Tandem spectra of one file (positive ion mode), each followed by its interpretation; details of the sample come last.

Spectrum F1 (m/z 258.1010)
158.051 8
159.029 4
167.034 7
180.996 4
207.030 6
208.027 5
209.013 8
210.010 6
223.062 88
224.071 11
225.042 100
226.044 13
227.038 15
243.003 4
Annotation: Reads as siloxane background ion. Estimated probability 0.95. RT 4.8 min.

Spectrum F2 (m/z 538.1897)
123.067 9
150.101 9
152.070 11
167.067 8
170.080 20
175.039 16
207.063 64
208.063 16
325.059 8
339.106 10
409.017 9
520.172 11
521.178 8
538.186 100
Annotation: Ion formula probably C25H32NO12+. A better scan would help confirm this. Estimated probability 0.85. RT 2.0 min.

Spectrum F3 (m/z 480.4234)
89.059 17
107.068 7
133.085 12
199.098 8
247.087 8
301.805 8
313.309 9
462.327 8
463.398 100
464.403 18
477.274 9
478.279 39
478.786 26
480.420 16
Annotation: Precursor loses NH3 to 463.398. Likely formula C26H54O6 ([M+NH4]+, ion C26H58NO6+). A better scan would help confirm this. Estimated probability 0.92. RT 10.7 min.
Structure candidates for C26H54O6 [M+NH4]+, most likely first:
  2-[2-[2-[2-(2-hexadecoxyethoxy)ethoxy]ethoxy]ethoxy]ethanol, CCCCCCCCCCCCCCCCOCCOCCOCCOCCOCCO: 0.36
  something else: 0.64

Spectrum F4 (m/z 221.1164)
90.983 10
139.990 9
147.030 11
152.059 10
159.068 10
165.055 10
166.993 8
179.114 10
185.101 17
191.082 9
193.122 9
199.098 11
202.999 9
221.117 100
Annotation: Precursor loses CO to 193.122, C4H8 to 165.055. Ion formula probably C13H17O3+. A better scan would help confirm this. RT 6.9 min.

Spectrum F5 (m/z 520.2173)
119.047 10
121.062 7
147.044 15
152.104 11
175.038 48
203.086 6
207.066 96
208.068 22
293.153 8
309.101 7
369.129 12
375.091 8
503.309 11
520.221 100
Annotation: Ion formula C26H34NO10+; adduct and structure open. Likely class: Cinnamic acids and derivatives. A better scan would help confirm this. Estimated probability 0.97. RT 2.2 min.

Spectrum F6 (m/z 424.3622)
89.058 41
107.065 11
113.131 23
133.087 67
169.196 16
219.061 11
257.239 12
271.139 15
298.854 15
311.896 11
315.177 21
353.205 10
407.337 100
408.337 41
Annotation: Precursor loses NH3 to 407.337. Fragment formulas: 407.337 C22H47O6+, 169.196 C12H25+, 113.131 C8H17+. [M+NH4]+ of C22H46O6; a weak lead is Laureth-5, CCCCCCCCCCCCOCCOCCOCCOCCOCCO or something close to it. Estimated probability 0.52. RT 8.5 min.
Structure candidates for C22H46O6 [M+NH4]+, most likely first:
  Laureth-5, CCCCCCCCCCCCOCCOCCOCCOCCOCCO: 0.52
  something else: 0.48

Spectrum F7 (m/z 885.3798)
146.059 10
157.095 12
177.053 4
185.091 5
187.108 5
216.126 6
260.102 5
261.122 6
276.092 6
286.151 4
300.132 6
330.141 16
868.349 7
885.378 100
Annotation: Precursor loses NH3 to 868.349. Formula: undetermined. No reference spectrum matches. RT 3.5 min.

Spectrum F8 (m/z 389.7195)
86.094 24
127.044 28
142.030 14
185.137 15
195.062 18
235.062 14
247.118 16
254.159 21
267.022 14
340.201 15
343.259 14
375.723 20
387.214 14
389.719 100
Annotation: Formula: undetermined. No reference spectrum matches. RT 3.0 min.

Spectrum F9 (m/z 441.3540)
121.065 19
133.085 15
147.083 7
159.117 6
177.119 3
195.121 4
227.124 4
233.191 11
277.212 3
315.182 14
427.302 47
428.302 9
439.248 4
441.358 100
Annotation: By mass alone: 159.117 C12H15+. Formula: undetermined. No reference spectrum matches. RT 10.7 min.

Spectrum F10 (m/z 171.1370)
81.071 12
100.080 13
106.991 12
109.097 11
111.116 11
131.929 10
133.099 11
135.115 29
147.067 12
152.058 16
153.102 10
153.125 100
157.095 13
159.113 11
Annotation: Precursor loses H2O to 153.125, 2 H2O to 135.115, C2H4O2 to 111.116. Ion formula C10H19O2+; adduct and structure open. RT 3.2 min.

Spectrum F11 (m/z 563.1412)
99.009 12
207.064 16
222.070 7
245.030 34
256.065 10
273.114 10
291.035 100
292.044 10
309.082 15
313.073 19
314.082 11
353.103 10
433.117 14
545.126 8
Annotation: Ion formula probably C26H27O14+. A better scan would help confirm this. Estimated probability 0.70. RT 1.8 min.

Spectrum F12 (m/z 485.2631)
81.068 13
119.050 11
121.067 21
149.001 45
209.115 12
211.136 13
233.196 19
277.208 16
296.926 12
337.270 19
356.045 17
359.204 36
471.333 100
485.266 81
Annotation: Ion formula C23H43NaO7P+; adduct and structure open. This ion alone may not settle the call. RT 7.9 min.

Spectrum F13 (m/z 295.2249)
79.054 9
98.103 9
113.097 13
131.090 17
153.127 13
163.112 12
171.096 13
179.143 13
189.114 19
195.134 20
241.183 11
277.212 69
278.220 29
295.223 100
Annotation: Precursor loses H2O to 277.212. Ion formula probably C18H31O3+. A better scan would help confirm this. RT 6.2 min.

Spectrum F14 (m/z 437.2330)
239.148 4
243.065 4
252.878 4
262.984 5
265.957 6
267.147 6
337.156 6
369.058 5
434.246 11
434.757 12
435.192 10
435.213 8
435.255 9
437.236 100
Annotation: Ion formula probably C18H38NaO10+. This ion alone may not settle the call. RT 14.2 min.

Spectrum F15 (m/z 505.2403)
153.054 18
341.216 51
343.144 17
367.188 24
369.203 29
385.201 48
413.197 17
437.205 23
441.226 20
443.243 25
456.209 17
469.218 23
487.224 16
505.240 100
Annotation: Precursor loses 2 H2O to 469.218, CH2O2 + H2O to 441.226. Ion formula probably C27H37O9+. A better scan would help confirm this. Estimated probability 0.85. RT 5.1 min.

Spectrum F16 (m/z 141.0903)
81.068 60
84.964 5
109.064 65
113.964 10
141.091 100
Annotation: Precursor loses CH4O to 109.064. Likely formula C8H12O2 ([M+H]+, ion C8H13O2+). RT 4.5 min.

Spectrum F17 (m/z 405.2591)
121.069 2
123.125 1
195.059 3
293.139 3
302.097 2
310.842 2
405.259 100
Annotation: Ion formula probably C22H38NaO5+. This ion alone may not settle the call. RT 9.9 min.

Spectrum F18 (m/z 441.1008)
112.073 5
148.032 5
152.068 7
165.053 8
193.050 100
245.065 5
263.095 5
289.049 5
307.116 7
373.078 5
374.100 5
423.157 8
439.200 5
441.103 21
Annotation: Ion formula probably C19H21O12+. A better scan would help confirm this. Estimated probability 0.82. RT 2.1 min.

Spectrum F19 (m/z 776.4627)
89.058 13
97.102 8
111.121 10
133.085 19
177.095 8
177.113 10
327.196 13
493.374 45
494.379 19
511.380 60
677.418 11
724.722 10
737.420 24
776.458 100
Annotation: By mass alone: 97.102 C7H13+, 89.058 C4H9O2+. Often a marker: 89.058 (polyethylene glycol unit); isomers are possible. Formula: undetermined. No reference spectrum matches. RT 4.8 min.

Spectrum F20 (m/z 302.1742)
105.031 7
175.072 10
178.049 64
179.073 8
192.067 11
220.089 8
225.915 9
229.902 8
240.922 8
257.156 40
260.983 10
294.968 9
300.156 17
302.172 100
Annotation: Ion formula probably C18H24NO3+. A better scan would help confirm this. RT 6.8 min.

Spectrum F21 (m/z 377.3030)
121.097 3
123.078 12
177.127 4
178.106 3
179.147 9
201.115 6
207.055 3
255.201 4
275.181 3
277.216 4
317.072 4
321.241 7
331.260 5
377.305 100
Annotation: Precursor loses C2H6O to 331.260, C4H8 to 321.241. Ion formula probably C24H41O3+. A better scan would help confirm this. RT 10.3 min.

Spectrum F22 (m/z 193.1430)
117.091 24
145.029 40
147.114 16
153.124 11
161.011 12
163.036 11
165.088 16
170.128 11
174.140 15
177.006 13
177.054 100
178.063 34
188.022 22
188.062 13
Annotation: Ion formula C9H21O4+; adduct and structure open. A better scan would help confirm this. Some main peaks are unassigned, so the spectrum may be mixed. RT 1.7 min.

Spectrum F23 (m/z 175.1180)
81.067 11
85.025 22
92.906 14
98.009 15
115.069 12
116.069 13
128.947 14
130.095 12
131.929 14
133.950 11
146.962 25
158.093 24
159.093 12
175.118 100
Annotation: Ion formula probably C6H15N4O2+. A better scan would help confirm this. RT 15.0 min.

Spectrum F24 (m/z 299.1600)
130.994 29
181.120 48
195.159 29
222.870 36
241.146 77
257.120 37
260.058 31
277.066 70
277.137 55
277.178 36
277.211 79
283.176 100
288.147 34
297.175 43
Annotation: Formula: undetermined. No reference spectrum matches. RT 6.9 min.

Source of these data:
Species: Citrus sinensis
MS platform: maXis 4G
Study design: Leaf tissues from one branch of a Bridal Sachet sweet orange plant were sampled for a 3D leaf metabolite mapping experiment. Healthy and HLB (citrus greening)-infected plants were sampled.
Material: leaf
Extract: ethanol (100%)
Project: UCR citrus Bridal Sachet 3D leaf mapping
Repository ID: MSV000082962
